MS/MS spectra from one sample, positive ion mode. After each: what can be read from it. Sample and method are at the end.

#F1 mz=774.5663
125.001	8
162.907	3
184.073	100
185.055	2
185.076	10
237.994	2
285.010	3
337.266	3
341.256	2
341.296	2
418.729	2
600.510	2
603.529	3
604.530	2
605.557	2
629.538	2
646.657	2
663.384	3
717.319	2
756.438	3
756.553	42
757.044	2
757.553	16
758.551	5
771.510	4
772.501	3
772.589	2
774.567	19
Ion C42H81NO9P+, likely [M+H]+ of C42H80NO9P; structure open. Likely class: Glycerophospholipids. Observed at 703 s.
Peaks:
774.567: C42H81NO9P+ precursor
756.553: C42H79NO8P+
184.073: C5H15NO4P+

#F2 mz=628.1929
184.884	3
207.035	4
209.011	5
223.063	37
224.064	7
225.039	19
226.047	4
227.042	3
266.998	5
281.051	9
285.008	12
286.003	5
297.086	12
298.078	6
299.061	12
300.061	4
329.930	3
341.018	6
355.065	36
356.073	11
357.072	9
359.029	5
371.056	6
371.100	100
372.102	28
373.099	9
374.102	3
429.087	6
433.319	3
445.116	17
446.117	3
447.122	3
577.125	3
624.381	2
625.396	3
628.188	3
Likely siloxane background ion. Observed at 707 s.

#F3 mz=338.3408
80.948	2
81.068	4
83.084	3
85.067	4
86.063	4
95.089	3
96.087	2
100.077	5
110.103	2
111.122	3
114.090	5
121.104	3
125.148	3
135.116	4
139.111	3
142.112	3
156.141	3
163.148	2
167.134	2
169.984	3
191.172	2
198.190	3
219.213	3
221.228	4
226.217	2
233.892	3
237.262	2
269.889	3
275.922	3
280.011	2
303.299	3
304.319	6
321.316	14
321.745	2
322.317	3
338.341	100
Likely the lipid FA 22:1 amide (C22H43NO, [M+H]+). Observed at 714 s.

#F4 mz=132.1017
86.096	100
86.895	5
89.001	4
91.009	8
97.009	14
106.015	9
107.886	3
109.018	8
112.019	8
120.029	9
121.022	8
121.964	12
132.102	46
[M+H]+ of C6H13NO2; a weak lead is Leucine, CC(C)CC(N)C(=O)O or something close to it. Likely class: Carboxylic acids and derivatives. This scan alone may not settle the call. Observed at 723 s.
Peaks:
132.102: C6H14NO2+ precursor
86.096: C5H12N+
Ranked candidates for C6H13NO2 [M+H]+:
Leucine, CC(C)CC(N)C(=O)O: 57%
Isoleucine, CCC(C)C(N)C(=O)O: 8%
other: 35%

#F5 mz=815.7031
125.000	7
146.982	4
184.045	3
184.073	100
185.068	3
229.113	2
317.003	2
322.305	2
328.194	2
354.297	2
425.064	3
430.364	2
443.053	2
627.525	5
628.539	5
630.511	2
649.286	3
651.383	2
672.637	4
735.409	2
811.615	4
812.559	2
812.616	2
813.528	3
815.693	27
Likely the lipid SM 42:1;O2 (C47H95N2O6P, [M+H]+). Observed at 713 s.
Peaks:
815.693: C47H96N2O6P+ precursor
672.637: C41H87NO3P+
628.539: C37H75NO4P+
184.073: C5H15NO4P+
125.000: C2H6O4P+

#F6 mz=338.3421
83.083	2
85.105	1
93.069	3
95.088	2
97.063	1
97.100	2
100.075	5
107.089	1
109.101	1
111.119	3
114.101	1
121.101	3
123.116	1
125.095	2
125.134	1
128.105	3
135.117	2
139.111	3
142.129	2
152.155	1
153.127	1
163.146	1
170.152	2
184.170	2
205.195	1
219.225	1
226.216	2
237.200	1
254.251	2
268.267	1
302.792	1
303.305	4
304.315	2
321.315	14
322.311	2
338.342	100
Likely the lipid FA 22:1 amide (C22H43NO, [M+H]+). Observed at 714 s.
Peaks:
338.342: C22H44NO+ precursor
322.311: C21H40NO+
321.315: C22H41O+
303.305: C22H39+
226.216: C14H28NO+
184.170: C11H22NO+
153.127: C10H17O+
139.111: C9H15O+
135.117: C10H15+
125.095: C8H13O+
123.116: C9H15+
121.101: C9H13+
109.101: C8H13+
100.075: C5H10NO+
97.100: C7H13+
93.069: C7H9+

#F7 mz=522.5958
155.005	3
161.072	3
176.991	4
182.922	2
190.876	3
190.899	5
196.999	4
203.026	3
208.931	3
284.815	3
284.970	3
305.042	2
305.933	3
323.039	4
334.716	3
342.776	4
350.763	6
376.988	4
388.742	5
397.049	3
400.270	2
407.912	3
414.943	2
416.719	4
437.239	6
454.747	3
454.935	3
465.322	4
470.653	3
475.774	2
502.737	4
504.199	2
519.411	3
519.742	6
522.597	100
Best ion formula, uncertain: C36H76N+. Observed at 714 s.

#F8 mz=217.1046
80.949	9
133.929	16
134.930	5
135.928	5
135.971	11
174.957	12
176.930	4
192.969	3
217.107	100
Likely inorganic or metal-containing ion. This scan alone may not settle the call. Observed at 706 s.

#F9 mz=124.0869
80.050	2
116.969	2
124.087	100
Ion C6H10N3+, likely [M+H]+ of C6H9N3; structure open. Observed at 720 s.

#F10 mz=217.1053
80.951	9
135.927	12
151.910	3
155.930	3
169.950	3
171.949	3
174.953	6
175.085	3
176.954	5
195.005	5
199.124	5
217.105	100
Likely inorganic or metal-containing ion. This scan alone may not settle the call. Observed at 705 s.

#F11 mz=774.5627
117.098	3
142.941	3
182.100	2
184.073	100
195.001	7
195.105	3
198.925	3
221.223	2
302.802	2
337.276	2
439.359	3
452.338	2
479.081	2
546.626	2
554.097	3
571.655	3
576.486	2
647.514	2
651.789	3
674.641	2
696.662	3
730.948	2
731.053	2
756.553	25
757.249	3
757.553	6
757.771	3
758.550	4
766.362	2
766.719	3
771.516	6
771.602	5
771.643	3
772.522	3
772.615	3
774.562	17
Likely the lipid PC 34:2;O (C42H80NO9P, [M+H]+). Observed at 707 s.
Peaks:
774.562: C42H81NO9P+ precursor
756.553: C42H79NO8P+
184.073: C5H15NO4P+

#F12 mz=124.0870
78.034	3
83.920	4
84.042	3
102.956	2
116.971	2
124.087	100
Best ion formula, uncertain: C6H10N3+. This scan alone may not settle the call. Observed at 719 s.

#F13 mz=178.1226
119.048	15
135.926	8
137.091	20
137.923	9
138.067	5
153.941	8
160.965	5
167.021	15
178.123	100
Best ion formula, uncertain: C11H16NO+. Observed at 702 s.

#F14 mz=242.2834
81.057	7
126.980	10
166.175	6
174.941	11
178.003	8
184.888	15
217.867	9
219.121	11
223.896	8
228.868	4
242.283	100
Best ion formula, uncertain: C16H36N+. Observed at 709 s.

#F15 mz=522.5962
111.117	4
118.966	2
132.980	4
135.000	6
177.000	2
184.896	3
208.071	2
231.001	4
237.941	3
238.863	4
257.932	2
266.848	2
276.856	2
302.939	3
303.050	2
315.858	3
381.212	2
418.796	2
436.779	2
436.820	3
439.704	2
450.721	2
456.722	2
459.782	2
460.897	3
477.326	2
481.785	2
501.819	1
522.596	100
Best ion formula, uncertain: C36H76N+. Observed at 715 s.

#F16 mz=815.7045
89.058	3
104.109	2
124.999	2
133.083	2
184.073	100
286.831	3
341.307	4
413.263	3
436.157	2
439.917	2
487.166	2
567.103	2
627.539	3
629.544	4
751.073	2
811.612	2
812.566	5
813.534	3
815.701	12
Ion C47H96N2O6P+, likely [M+H]+ of C47H95N2O6P; structure open. Likely class: Sphingolipids. Observed at 718 s.
Peaks:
815.701: C47H96N2O6P+ precursor
184.073: C5H15NO4P+

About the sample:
Instrument: maXis
Run type: pooled QC
Title: CalTech murine model autism study
Tags: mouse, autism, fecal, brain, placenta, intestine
